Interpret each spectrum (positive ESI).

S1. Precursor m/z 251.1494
95.058 396 C5H7N2+
110.070 999 C5H8N3+
112.074 271 C6H10NO+
118.063 393 C8H8N+
120.079 664 C8H10N+
124.111 452 C8H14N+
129.100 348 C6H13N2O+
135.045 226 C8H7O2+
178.135 263
190.072 183
200.071 340
216.088 207
217.096 223
236.241 223
Annotation: Best ion formula, uncertain: C12H19N4O2+. This ion alone may not settle the call. Estimated probability 0.69. Observed at 4.8 min.

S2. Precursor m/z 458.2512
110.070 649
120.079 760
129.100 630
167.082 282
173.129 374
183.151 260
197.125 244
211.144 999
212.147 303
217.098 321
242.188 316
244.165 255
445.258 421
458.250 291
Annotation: Unassigned. Observed at 4.2 min.

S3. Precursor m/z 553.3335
126.053 24
155.117 24
183.113 21
195.112 22
200.139 173 C9H18N3O2+
228.134 72 C10H18N3O3+
229.154 396 C11H21N2O3+
230.157 50
244.129 23
325.188 37
326.207 999
327.210 166
328.213 26
344.182 19
Annotation: [M+H]+ of C26H44N6O7; a weak lead is CCC(C)C(NC(=O)C(N)CC(N)=O)C(=O)N1CCCC1C(=O)N1CCCC1C(=O)NC(CC(C)C)C(=O)O or something close to it. Likely class: Polypeptides. A better scan would help confirm this. Estimated probability 0.52. Observed at 4.9 min.
Candidates for C26H44N6O7 [M+H]+, with the chance of each: CCC(C)C(NC(=O)C(N)CC(N)=O)C(=O)N1CCCC1C(=O)N1CCCC1C(=O)NC(CC(C)C)C(=O)O (0.28); CCC(C)C(NC(=O)C1CCCN1C(=O)C1CCCN1C(=O)C(NC(=O)C(N)CC(N)=O)C(C)CC)C(=O)O (in silico) (0.08); something else (0.64)

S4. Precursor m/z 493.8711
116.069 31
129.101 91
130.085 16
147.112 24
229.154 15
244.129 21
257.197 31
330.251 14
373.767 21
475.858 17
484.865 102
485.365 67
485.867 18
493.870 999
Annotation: Mass differences fit H2O to 475.858. By mass alone: 116.069 C5H10NO2+. Observed at 6.0 min.

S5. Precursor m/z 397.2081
110.070 452 C5H8N3+
112.085 187 C5H10N3+
120.079 219 C8H10N+
127.086 172 C6H11N2O+
129.100 461 C6H13N2O+
136.074 184 C8H10NO+
156.075 187 C6H10N3O2+
183.076 218 C8H11N2O3+
183.150 492
211.143 214 C11H19N2O2+
229.154 999 C11H21N2O3+
230.158 220
266.114 617
351.200 507 C17H27N4O4+
Annotation: Likely formula C18H28N4O6 ([M+H]+, ion C18H29N4O6+). Estimated probability 0.72. Observed at 4.1 min.

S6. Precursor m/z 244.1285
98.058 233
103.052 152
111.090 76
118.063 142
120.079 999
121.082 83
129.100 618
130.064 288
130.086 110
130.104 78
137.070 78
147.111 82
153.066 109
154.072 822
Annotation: Mass differences fit C3H9NO2 to 153.066. Tentative formulas, best first: C10H18N3O4+ 0.51. Top candidate: [M+H]+ of C10H17N3O4. Under C10H18N3O4+: assigned ions: 153.066 C7H9N2O2+, 147.111 C6H15N2O2+, 137.070 C7H9N2O+, 130.086 C6H12NO2+, 130.064 C9H8N+, 129.100 C6H13N2O+, 120.079 C8H10N+, 118.063 C8H8N+, 111.090 C6H11N2+, 103.052 C8H7+, 98.058 C5H8NO+. Observed at 4.5 min.

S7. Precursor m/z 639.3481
183.149 317 C10H19N2O+
201.139 501 C13H17N2+
212.104 253 C14H14NO+
229.134 453 C14H17N2O+
229.156 999 C16H21O+
230.113 293
244.129 541
257.129 737
326.209 264 C21H28NO2+
395.231 246
427.195 332
427.254 402
526.268 261 C32H36N3O4+
639.348 756 C33H47N6O7+ precursor
Annotation: Likely formula C33H46N6O7 ([M+H]+, ion C33H47N6O7+). A better scan would help confirm this. Estimated probability 0.73. Observed at 5.6 min.

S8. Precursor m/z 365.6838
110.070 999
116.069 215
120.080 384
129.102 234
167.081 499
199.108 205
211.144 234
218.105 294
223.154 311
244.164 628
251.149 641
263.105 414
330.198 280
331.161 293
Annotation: By mass alone: 116.069 C5H10NO2+. Observed at 4.4 min.

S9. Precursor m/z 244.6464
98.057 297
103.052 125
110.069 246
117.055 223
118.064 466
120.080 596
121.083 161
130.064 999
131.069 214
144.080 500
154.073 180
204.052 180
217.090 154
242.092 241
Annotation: No annotation. Observed at 4.3 min.

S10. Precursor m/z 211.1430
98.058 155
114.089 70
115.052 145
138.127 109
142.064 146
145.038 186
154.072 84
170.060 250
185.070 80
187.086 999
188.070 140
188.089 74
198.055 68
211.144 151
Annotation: The ion is C11H19N2O2+. Some main peaks are unassigned, so the spectrum may be mixed. Observed at 4.3 min.

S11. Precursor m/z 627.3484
155.081 169 C7H11N2O2+
217.133 269 C13H17N2O+
218.137 92
229.154 548
230.157 66
245.128 252
246.131 105
263.139 72
286.176 246
360.191 99
361.195 105
383.229 999
384.232 183
627.350 392 C32H47N6O7+ precursor
Annotation: [M+H]+ of C32H46N6O7; a weak lead is Isoleucine, L-prolyl-phenylalanyl-prolylglycyl-prolyl-, CCC(C)C(NC(=O)C1CCCN1C(=O)CNC(=O)C1CCCN1C(=O)C(Cc1ccccc1)NC(=O)C1CCCN1)C(=O)O or something close to it. Likely class: Polypeptides. Estimated probability 0.70. Observed at 5.3 min.
Candidates for C32H46N6O7 [M+H]+, with the chance of each: Isoleucine, L-prolyl-phenylalanyl-prolylglycyl-prolyl-, CCC(C)C(NC(=O)C1CCCN1C(=O)CNC(=O)C1CCCN1C(=O)C(Cc1ccccc1)NC(=O)C1CCCN1)C(=O)O (0.70); CC(C)CC(NC(=O)C1CCCN1C(=O)CNC(=O)C1CCCN1C(=O)C(Cc1ccccc1)NC(=O)C1CCCN1)C(=O)O (in silico) (0.03); something else (0.27)

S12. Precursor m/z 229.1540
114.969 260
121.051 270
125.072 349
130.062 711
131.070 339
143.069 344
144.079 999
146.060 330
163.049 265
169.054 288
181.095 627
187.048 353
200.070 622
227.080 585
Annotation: Best ion formula, uncertain: C11H21N2O3+. Possibly formed in the source. Some main peaks are unassigned, so the spectrum may be mixed. Observed at 5.1 min.

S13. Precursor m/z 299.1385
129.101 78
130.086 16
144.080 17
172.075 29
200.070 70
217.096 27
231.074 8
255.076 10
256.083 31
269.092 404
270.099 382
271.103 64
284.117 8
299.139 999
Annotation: Tentative formulas, best first: C17H19N2O3+ 0.76. Top candidate: [M+H]+ of C17H18N2O3. Under C17H19N2O3+: assigned ions: 269.092 C15H13N2O3+, 217.096 C12H13N2O2+, 200.070 C12H10NO2+, 172.075 C11H10NO+, 144.080 C10H10N+, 129.101 C6H13N2O+. Observed at 6.1 min.

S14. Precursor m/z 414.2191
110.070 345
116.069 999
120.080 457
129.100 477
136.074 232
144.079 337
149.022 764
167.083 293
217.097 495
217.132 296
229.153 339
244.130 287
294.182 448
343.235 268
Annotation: By mass alone: 116.069 C5H10NO2+. Observed at 5.7 min.

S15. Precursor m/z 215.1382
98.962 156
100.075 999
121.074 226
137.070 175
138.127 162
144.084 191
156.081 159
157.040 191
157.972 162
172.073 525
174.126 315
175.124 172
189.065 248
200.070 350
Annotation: Unknown. Observed at 5.2 min.

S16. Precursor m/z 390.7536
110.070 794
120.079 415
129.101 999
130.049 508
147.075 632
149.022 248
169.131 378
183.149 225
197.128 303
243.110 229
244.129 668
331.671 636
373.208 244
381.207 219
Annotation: Not annotated. Observed at 4.3 min.

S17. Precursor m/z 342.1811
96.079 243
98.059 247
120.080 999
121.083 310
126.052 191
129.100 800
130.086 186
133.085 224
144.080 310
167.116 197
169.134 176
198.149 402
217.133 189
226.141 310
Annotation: Tentative formulas, best first: C19H24N3O3+ 0.19. Observed at 6.1 min.

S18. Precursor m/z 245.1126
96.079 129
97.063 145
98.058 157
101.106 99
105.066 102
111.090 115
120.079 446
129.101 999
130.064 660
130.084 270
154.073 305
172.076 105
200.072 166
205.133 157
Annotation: By mass alone: 101.106 C5H13N2+. Tentative formulas, best first: C10H17N2O5+ 0.44. Observed at 5.7 min.

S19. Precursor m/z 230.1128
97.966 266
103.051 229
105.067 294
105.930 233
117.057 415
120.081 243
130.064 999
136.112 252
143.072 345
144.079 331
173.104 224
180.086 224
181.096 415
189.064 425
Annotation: By mass alone: 136.112 C9H14N+. Observed at 5.0 min.

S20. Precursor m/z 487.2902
129.100 408 C6H13N2O+
188.142 558 C13H18N+
213.065 325 C12H9N2O2+
215.138 999 C10H19N2O3+
217.096 325 C12H13N2O2+
217.119 286
235.107 384 C12H15N2O3+
245.165 530 C15H21N2O+
273.159 450 C16H21N2O2+
314.171 536
374.207 390
447.166 314
484.866 300
487.291 325 C26H39N4O5+ precursor
Annotation: Likely formula C26H38N4O5 ([M+H]+, ion C26H39N4O5+). A better scan would help confirm this. Estimated probability 0.72. Observed at 6.4 min.

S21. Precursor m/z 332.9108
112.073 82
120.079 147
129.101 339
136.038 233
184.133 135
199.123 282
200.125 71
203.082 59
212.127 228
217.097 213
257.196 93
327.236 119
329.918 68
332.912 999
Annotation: No confident match or formula. Observed at 6.3 min.

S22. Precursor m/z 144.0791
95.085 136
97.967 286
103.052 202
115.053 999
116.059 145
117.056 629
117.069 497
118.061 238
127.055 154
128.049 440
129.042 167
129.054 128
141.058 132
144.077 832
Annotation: Mass differences fit HCN to 117.069. Tentative formulas, best first: C10H10N+ 0.89. Under C10H10N+: assigned ions: 128.049 C9H6N+, 117.069 C9H9+, 115.053 C9H7+, 103.052 C8H7+. Observed at 5.2 min.

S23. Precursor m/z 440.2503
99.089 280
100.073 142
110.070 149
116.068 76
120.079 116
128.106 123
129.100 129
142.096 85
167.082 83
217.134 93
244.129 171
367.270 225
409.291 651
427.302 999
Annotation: Best ion formula, uncertain: C20H34N5O6+. A better scan would help confirm this. Some main peaks are unassigned, so the spectrum may be mixed. Observed at 4.5 min.

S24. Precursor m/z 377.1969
130.048 11
144.080 999 C10H10N+
145.083 92
147.075 14
161.107 69 C10H13N2+
172.075 42 C11H10NO+
173.128 37
199.087 13
200.070 458 C12H10NO2+
201.074 61
201.123 19
217.097 629 C12H13N2O2+
218.100 71
244.128 26
Annotation: Best ion formula, uncertain: C22H25N4O2+. Estimated probability 0.59. Observed at 4.8 min.

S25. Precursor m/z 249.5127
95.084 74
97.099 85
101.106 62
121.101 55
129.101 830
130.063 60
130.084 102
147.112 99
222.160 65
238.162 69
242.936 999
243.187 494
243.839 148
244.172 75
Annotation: No annotation. Observed at 5.4 min.

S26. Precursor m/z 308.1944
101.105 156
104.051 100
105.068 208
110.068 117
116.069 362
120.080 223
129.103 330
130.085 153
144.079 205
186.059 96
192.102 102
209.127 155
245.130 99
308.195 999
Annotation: By mass alone: 129.103 C6H13N2O+, 116.069 C5H10NO2+, 101.105 C5H13N2+. Tentative formulas, best first: C16H26N3O3+ 0.44. Observed at 5.3 min.

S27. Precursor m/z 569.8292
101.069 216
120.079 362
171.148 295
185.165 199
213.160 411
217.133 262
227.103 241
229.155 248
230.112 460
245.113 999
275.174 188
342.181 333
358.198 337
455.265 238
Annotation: By mass alone: 101.069 C4H9N2O+. Observed at 6.3 min.

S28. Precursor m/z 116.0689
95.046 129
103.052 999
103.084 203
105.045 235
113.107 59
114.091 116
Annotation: Best ion formula, uncertain: C5H10NO2+. Possibly formed in the source. Some main peaks are unassigned, so the spectrum may be mixed. Observed at 4.6 min.

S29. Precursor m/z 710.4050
183.149 59 C10H19N2O+
211.144 128 C11H19N2O2+
226.118 64 C10H16N3O3+
251.122 62
279.115 82
296.160 67
331.161 238
403.217 92
428.214 999
429.216 292
500.271 838
501.274 177
706.322 76
710.407 320 C33H56N7O10+ precursor
Annotation: Best ion formula, uncertain: C33H56N7O10+. Estimated probability 0.60. Observed at 4.1 min.

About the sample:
Organism or sample type: Xenorhabdus
MS platform: impact
Preparation in this study: Bacterial culture extracts analysed by UPLC-HRMS on a Bruker impact QTOF instrument.
Dataset: Xenorhabdus Photorhabdus GoetheUni
MassIVE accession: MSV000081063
